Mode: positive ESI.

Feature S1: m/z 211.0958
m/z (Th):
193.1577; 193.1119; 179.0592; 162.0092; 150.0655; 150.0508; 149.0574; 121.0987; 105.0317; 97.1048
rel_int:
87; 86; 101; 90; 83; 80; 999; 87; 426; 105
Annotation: The ion is C11H15O4+. This scan alone may not settle the call. Much of the strong signal is not assigned to this ion. tR 5.0 min.

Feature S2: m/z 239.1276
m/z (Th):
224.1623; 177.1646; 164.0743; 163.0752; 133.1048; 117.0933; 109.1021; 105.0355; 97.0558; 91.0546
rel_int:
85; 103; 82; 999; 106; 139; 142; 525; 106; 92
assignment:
-; -; -; C10H11O2+ (C3H8O2 lost); -; -; C8H13+; -; -; C7H7+
Annotation: Likely formula C13H18O4 ([M+H]+, ion C13H19O4+). Class: Benzene and substituted derivatives. This scan alone may not settle the call. (p = 0.93). tR 5.0 min.
Ranked candidates for C13H18O4 [M+H]+: 1-(2-hydroxypropoxy)propan-2-yl benzoate, CC(O)COCC(C)OC(=O)c1ccccc1: 17% | 1-(1-hydroxypropan-2-yloxy)propan-2-yl benzoate, CC(CO)OCC(C)OC(=O)c1ccccc1: 8% | 2-(2-hydroxypropoxy)propyl benzoate, CC(O)COC(C)COC(=O)c1ccccc1: 8% | 3-(3-hydroxypropoxy)propyl benzoate, O=C(OCCCOCCCO)c1ccccc1: 5% | 2-(1-hydroxypropan-2-yloxy)propyl benzoate, CC(CO)OC(C)COC(=O)c1ccccc1: 4% | other: 58%

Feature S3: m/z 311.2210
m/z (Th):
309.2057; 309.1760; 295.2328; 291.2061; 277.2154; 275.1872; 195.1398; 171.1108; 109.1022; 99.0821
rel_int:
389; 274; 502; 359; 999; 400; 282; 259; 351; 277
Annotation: Tentative composition C18H31O4+. This scan alone may not settle the call. Much of the strong signal is not assigned to this ion. tR 5.0 min.

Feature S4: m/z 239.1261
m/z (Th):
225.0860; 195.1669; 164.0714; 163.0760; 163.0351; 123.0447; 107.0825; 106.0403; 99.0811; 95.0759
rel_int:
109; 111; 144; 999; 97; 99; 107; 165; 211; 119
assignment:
-; -; -; C10H11O2+ (C3H8O2 lost); -; C7H7O2+; -; -; C6H11O+; -
Annotation: Likely formula C13H18O4 ([M+H]+, ion C13H19O4+). Class: Benzene and substituted derivatives. This scan alone may not settle the call. (p = 0.93). tR 5.1 min.
Ranked candidates for C13H18O4 [M+H]+: 1-(2-hydroxypropoxy)propan-2-yl benzoate, CC(O)COCC(C)OC(=O)c1ccccc1: 30% | 3-(3-hydroxypropoxy)propyl benzoate, O=C(OCCCOCCCO)c1ccccc1: 11% | 2-(2-hydroxypropoxy)propyl benzoate, CC(O)COC(C)COC(=O)c1ccccc1: 5% | 1-(1-hydroxypropan-2-yloxy)propan-2-yl benzoate, CC(CO)OCC(C)OC(=O)c1ccccc1: 5% | 2-(1-hydroxypropan-2-yloxy)propyl benzoate, CC(CO)OC(C)COC(=O)c1ccccc1: 3% | other: 46%

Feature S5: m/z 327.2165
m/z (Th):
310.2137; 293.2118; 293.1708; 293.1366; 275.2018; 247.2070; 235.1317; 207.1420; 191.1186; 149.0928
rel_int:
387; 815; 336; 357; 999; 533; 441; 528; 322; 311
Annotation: Tentative composition C18H31O5+. Much of the strong signal is not assigned to this ion. tR 5.1 min.

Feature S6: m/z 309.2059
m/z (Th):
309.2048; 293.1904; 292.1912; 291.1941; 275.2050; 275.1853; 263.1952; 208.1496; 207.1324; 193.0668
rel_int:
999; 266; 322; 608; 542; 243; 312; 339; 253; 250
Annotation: Tentative composition C18H29O4+. Much of the strong signal is not assigned to this ion. tR 5.1 min.

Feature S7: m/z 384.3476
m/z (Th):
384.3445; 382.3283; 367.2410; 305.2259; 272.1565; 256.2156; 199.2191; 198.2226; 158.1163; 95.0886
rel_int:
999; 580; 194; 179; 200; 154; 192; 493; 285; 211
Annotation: The ion is C23H46NO3+. This scan alone may not settle the call. tR 5.1 min.

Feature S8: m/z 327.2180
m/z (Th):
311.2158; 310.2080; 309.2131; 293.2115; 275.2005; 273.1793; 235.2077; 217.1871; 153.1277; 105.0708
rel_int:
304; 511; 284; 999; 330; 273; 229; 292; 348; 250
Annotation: The ion is C18H31O5+. This scan alone may not settle the call. Much of the strong signal is not assigned to this ion. tR 5.1 min.

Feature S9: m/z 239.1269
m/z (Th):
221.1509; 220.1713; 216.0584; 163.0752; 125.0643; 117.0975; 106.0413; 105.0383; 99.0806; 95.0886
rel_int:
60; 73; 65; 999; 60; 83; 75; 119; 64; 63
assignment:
-; -; -; C10H11O2+ (C3H8O2 lost); -; -; -; -; C6H11O+; -
Annotation: Likely formula C13H18O4 ([M+H]+, ion C13H19O4+). Class: Benzene and substituted derivatives. This scan alone may not settle the call. (p = 0.93). tR 5.1 min.
Ranked candidates for C13H18O4 [M+H]+: 1-(2-hydroxypropoxy)propan-2-yl benzoate, CC(O)COCC(C)OC(=O)c1ccccc1: 30% | 3-(3-hydroxypropoxy)propyl benzoate, O=C(OCCCOCCCO)c1ccccc1: 11% | 2-(2-hydroxypropoxy)propyl benzoate, CC(O)COC(C)COC(=O)c1ccccc1: 5% | 1-(1-hydroxypropan-2-yloxy)propan-2-yl benzoate, CC(CO)OCC(C)OC(=O)c1ccccc1: 5% | 2-(1-hydroxypropan-2-yloxy)propyl benzoate, CC(CO)OC(C)COC(=O)c1ccccc1: 3% | other: 46%

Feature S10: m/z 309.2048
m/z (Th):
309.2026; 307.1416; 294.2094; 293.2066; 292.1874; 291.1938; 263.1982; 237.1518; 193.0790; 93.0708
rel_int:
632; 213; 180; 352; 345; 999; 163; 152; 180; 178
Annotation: Tentative composition C18H29O4+. tR 5.1 min.

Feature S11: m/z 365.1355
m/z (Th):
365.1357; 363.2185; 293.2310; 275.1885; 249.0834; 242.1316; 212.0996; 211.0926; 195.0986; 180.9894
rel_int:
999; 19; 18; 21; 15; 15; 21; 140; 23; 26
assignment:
C20H22NaO5+ precursor; -; -; -; -; -; -; C9H16NaO4+; C9H16NaO3+; -
Annotation: Tentatively Di(propylene glycol) dibenzoate, CC(COCC(C)OC(=O)c1ccccc1)OC(=O)c1ccccc1 or a related isomer (C20H22O5, [M+Na]+). Another ion of the same compound would help confirm this. (p = 0.65). tR 5.2 min.

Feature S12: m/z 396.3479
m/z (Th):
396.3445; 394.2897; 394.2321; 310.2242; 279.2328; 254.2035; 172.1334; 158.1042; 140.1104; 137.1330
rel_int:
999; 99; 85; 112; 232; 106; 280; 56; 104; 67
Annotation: Low-mass fragments fit 137.1330 C10H17+. Formula: undetermined. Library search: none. tR 5.2 min.

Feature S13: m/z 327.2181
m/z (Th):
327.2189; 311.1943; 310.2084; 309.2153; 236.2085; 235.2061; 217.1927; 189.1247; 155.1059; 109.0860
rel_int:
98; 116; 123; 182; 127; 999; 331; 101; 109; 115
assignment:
C18H31O5+ precursor; -; -; -; -; C16H27O+ (C2H4O4 lost); -; -; C9H15O2+; -
Annotation: The ion is C18H31O5+. This scan alone may not settle the call. (p = 0.91). tR 5.2 min.

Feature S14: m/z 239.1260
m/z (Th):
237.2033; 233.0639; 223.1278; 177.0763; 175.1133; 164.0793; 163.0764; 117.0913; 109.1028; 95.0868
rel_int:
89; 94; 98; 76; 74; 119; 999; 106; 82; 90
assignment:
-; -; -; -; C12H15O+ (CH2O2 + H2O lost); -; C10H11O2+ (C3H8O2 lost); C6H13O2+; C8H13+; C7H11+
Annotation: Likely formula C13H18O4 ([M+H]+, ion C13H19O4+). Class: Benzene and substituted derivatives. This scan alone may not settle the call. (p = 0.92). tR 5.2 min.
Ranked candidates for C13H18O4 [M+H]+: 1-(2-hydroxypropoxy)propan-2-yl benzoate, CC(O)COCC(C)OC(=O)c1ccccc1: 30% | 3-(3-hydroxypropoxy)propyl benzoate, O=C(OCCCOCCCO)c1ccccc1: 11% | 2-(2-hydroxypropoxy)propyl benzoate, CC(O)COC(C)COC(=O)c1ccccc1: 5% | 1-(1-hydroxypropan-2-yloxy)propan-2-yl benzoate, CC(CO)OCC(C)OC(=O)c1ccccc1: 5% | 2-(1-hydroxypropan-2-yloxy)propyl benzoate, CC(CO)OC(C)COC(=O)c1ccccc1: 3% | other: 46%

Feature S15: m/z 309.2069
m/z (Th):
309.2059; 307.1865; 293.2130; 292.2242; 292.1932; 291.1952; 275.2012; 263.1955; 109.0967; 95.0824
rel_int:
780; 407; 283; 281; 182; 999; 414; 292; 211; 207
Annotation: Tentative composition C18H29O4+. Much of the strong signal is not assigned to this ion. tR 5.2 min.

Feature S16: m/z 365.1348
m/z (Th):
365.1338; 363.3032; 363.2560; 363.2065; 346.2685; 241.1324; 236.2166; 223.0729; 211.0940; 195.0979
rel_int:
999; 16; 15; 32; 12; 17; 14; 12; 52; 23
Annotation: Tentative composition C20H22NaO5+. Another ion of the same compound would help confirm this. tR 5.2 min.

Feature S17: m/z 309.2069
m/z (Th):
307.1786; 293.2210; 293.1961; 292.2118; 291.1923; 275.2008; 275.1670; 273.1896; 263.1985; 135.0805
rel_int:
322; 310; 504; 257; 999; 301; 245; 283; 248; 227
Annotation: Tentative composition C18H29O4+. This scan alone may not settle the call. tR 5.2 min.

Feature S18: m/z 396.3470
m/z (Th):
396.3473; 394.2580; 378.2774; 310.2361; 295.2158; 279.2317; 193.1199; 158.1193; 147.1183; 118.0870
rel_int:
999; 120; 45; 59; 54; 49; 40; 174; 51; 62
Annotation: Low-mass fragments fit 158.1193 C8H16NO2+, 118.0870 C5H12NO2+. Formula: undetermined. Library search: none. tR 5.2 min.

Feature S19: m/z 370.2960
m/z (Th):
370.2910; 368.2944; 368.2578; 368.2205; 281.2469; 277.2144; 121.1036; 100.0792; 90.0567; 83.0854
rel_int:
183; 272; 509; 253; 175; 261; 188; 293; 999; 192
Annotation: Tentative composition C21H40NO4+. This scan alone may not settle the call. Much of the strong signal is not assigned to this ion. tR 5.2 min.

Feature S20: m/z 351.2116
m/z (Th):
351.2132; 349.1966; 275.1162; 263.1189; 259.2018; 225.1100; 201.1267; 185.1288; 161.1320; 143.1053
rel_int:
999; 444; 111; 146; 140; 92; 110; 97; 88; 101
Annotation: Tentative composition C20H31O5+. This scan alone may not settle the call. tR 5.2 min.

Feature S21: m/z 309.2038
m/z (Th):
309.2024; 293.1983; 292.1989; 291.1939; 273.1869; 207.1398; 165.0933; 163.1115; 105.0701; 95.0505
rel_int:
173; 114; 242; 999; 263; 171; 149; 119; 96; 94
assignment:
-; -; -; C18H27O3+ (H2O lost); C18H25O2+ (2 H2O lost); C13H19O2+; -; C11H15O+; C8H9+; C6H7O+
Annotation: Likely formula C18H28O4 ([M+H]+, ion C18H29O4+). This scan alone may not settle the call. (p = 0.73). tR 5.2 min.

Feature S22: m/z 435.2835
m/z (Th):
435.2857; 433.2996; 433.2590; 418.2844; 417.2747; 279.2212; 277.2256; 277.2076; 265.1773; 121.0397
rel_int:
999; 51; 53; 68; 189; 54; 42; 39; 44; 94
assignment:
C24H39N2O5+ precursor; -; -; -; C24H37N2O4+ (H2O lost); -; C17H29N2O+; -; -; C6H5N2O+
Annotation: Tentative composition C24H39N2O5+. (p = 0.58). tR 5.2 min.

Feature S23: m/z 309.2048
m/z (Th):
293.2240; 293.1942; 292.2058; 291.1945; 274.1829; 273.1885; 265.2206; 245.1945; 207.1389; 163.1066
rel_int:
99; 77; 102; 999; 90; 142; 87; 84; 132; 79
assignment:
-; -; -; C18H27O3+ (H2O lost); -; -; -; -; C13H19O2+; -
Annotation: Tentative composition C18H29O4+. (p = 0.62). tR 5.3 min.

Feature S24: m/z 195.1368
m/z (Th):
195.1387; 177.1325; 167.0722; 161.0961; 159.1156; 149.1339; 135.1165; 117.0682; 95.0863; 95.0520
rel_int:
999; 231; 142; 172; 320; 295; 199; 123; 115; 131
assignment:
C12H19O2+ precursor; -; -; C11H13O+ (CH6O lost); C12H15+ (2 H2O lost); C11H17+ (CH2O2 lost); C10H15+ (C2H4O2 lost); C9H9+ (C3H10O2 lost); C7H11+; -
Annotation: Likely formula C12H18O2 ([M+H]+, ion C12H19O2+). (p = 0.72). tR 5.3 min.

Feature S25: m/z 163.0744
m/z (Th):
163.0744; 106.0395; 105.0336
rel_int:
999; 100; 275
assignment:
C10H11O2+ precursor; -; C7H5O+ (C3H6O lost)
Annotation: The ion is C10H11O2+. This scan alone may not settle the call. (p = 0.96). tR 5.3 min.
Ranked candidates for C10H10O2 [M+H]+: Benzoylacetone, CC(=O)CC(=O)c1ccccc1: 45% | Allyl benzoate, C=CCOC(=O)c1ccccc1: 12% | other: 43%

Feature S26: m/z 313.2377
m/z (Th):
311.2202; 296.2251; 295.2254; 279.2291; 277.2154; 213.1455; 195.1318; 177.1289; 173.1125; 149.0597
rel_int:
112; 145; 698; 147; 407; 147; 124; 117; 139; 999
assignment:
-; -; C18H31O3+ (H2O lost); -; C18H29O2+ (2 H2O lost); -; -; -; -; C9H9O2+
Annotation: Tentative composition C18H33O4+. (p = 0.60). tR 5.3 min.

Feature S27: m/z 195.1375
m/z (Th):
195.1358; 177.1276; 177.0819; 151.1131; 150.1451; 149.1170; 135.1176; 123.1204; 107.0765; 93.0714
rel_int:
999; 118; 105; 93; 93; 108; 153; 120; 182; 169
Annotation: Likely formula C12H18O2 ([M+H]+, ion C12H19O2+). tR 5.3 min.

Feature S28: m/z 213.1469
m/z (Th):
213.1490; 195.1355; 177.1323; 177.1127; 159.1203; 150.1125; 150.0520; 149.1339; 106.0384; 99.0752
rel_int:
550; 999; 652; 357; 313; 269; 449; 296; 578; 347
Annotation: The ion is C12H21O3+. This scan alone may not settle the call. Much of the strong signal is not assigned to this ion. tR 5.3 min.

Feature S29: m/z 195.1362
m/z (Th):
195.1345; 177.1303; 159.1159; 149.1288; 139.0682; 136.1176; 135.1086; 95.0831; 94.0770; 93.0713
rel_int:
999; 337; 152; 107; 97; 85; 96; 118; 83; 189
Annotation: Losses from the precursor: 2 H2O to 159.1159. Formula: undetermined. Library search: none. tR 5.3 min.

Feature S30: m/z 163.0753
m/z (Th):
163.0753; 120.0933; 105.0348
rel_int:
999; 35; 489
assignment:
C10H11O2+ precursor; -; C7H5O+ (C3H6O lost)
Annotation: The ion is C10H11O2+. This scan alone may not settle the call. (p = 0.98). tR 5.3 min.
Ranked candidates: Allyl benzoate, C=CCOC(=O)c1ccccc1 as [M+H]+: 34% | Benzoylacetone, CC(=O)CC(=O)c1ccccc1 as [M+H]+: 10% | 3-hydroxypropyl benzoate, O=C(OCCCO)c1ccccc1 as [M+H-H2O]+: 5% | other: 51%

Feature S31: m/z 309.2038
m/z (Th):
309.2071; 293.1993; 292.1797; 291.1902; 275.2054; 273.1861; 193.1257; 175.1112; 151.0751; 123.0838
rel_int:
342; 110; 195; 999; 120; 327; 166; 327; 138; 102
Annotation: The ion is C18H29O4+. This scan alone may not settle the call. tR 5.3 min.

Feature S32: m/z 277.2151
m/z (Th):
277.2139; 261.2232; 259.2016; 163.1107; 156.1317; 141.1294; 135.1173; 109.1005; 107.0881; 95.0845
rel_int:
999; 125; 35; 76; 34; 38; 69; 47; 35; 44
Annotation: The ion is C18H29O2+. tR 5.3 min.

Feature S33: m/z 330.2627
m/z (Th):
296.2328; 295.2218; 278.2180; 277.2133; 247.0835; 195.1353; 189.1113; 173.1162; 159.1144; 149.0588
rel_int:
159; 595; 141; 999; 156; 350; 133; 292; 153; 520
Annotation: Tentative composition C18H36NO4+. tR 5.3 min.

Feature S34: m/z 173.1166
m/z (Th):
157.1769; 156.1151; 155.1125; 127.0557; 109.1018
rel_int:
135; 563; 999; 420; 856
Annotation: Losses from the precursor: CH2O2 + H2O to 109.1018. Low-mass fragments fit 109.1018 C8H13+. Formula: undetermined. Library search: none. tR 5.3 min.

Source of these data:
Source: Homo sapiens
Instrument: maXis
Preparation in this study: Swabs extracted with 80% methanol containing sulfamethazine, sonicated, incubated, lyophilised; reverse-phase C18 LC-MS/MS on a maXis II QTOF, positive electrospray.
Treatment: decomposition of donor body outdoors
Extract: 80% methanol
Method: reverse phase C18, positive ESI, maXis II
Material: skin swab
Clinical group: deceased
Dataset: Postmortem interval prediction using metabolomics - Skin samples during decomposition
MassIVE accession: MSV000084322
